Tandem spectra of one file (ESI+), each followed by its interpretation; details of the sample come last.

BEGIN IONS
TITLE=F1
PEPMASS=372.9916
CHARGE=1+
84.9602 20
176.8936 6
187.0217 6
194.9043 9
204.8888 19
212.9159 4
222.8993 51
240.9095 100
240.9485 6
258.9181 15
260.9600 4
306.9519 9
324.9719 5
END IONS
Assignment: Reads as inorganic or metal-containing ion. Confidence 0.80. Retention 1.6 min.

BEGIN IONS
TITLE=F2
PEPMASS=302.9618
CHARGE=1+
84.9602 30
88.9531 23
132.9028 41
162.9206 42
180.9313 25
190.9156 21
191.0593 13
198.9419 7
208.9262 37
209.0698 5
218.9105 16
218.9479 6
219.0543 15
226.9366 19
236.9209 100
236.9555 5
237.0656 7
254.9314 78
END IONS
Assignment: Reads as inorganic or metal-containing ion. Confidence 0.65. Retention 1.4 min.

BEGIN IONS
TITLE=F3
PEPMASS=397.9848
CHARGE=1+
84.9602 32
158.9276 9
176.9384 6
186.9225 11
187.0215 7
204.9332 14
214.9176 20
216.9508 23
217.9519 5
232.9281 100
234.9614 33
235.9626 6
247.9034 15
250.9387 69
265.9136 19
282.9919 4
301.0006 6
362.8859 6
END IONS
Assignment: Reads as inorganic or metal-containing ion. Confidence 0.65. Retention 1.3 min.

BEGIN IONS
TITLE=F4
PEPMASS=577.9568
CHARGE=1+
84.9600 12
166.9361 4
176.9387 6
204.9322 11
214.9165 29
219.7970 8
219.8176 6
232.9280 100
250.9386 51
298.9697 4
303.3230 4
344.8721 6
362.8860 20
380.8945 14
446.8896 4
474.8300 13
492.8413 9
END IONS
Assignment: Reads as inorganic or metal-containing ion. Confidence 0.65. Retention 1.2 min.

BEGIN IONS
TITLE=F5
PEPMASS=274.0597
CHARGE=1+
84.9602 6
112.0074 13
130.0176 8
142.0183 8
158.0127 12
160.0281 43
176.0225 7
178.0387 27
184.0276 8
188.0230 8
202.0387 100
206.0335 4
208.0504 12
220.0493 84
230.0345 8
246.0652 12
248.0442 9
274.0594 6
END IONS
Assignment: Reads as metal adduct ion. Confidence 0.86. Retention 1.8 min.

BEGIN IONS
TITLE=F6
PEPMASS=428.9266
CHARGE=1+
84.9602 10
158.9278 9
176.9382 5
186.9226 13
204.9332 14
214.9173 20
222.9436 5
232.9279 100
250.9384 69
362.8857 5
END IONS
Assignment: Reads as inorganic or metal-containing ion. Confidence 0.80. Retention 1.3 min.

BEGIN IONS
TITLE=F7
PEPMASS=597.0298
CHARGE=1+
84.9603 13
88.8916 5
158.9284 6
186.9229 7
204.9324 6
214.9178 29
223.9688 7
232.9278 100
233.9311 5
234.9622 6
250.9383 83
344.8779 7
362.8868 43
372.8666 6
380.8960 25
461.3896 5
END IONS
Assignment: Reads as inorganic or metal-containing ion. Confidence 0.65. Retention 1.2 min.

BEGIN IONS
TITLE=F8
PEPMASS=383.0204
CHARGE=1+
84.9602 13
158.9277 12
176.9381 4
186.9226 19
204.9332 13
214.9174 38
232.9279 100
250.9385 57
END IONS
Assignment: Reads as inorganic or metal-containing ion. Confidence 0.80. Retention 1.5 min.

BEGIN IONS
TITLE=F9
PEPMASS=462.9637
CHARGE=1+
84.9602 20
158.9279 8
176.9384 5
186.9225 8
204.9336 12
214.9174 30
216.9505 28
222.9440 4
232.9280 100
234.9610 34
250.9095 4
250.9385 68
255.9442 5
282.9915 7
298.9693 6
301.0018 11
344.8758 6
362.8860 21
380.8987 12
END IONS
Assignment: Reads as inorganic or metal-containing ion. Confidence 0.65. Retention 1.3 min.

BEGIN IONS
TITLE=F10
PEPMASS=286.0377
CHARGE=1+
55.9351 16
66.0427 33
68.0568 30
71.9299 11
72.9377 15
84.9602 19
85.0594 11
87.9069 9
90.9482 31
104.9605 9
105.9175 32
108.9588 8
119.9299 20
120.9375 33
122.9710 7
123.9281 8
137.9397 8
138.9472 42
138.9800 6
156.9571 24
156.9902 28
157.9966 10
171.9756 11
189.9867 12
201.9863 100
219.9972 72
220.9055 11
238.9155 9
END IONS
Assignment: Reads as inorganic or metal-containing ion. Confidence 0.80. Retention 1.6 min.

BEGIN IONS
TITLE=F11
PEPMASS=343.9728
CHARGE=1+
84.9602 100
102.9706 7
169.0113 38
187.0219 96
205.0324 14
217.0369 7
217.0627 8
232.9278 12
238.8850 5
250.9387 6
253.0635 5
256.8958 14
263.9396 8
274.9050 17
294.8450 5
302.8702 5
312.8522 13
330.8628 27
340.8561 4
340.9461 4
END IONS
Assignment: Reads as inorganic or metal-containing ion. Confidence 0.65. Retention 1.5 min.

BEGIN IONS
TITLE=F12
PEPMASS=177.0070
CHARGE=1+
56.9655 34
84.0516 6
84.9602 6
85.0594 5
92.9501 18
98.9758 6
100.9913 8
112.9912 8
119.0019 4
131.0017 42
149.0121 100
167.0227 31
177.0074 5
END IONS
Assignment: Reads as calcium adduct ion (CaC4H9O5+). Confidence 0.97. Retention 1.6 min.

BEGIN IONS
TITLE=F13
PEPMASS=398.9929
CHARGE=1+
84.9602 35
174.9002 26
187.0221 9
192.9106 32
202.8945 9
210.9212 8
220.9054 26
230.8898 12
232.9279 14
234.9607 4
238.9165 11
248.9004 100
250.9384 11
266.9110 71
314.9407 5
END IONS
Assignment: Reads as inorganic or metal-containing ion. Confidence 0.80. Retention 1.5 min.

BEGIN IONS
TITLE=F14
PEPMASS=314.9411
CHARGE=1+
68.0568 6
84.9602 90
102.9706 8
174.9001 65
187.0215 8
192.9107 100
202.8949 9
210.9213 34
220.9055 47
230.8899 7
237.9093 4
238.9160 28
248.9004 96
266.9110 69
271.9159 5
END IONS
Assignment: Reads as inorganic or metal-containing ion. Confidence 0.80. Retention 1.5 min.

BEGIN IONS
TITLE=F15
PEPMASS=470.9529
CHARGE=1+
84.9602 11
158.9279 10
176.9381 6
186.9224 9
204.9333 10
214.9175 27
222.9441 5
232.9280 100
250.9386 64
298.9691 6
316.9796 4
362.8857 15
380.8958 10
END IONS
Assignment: Reads as inorganic or metal-containing ion. Confidence 0.80. Retention 1.3 min.

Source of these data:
Source: Rivularia sp.
Mass spectrometer: Q Exactive HF
Study design: Method validation of native metabolomics, where chymotrypsin is infused post-column to detect protein-small molecule binding. Runs include a cyanobacterial crude extract, blanks, QC and standards or purified compounds tested for binding.
Material: cyanobacterial biofilm crude extract
Project: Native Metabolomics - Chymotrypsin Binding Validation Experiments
